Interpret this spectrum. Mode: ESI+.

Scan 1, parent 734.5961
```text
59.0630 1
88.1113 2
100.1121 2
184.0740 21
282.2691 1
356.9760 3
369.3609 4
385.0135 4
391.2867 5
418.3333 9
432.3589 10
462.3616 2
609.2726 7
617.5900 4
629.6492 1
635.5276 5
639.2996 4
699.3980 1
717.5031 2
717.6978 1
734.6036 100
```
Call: By mass alone: 100.1121 C6H14N+, 88.1113 C5H14N+. No confident formula. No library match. Elutes at 8.7 min.

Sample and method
Organism: Homo sapiens
Sample metadata: method: reversed-phase LC-MS, positive mode, QTOF; material: plasma; clinical group: scleroderma with PAH; treatment: peak exercise
Study: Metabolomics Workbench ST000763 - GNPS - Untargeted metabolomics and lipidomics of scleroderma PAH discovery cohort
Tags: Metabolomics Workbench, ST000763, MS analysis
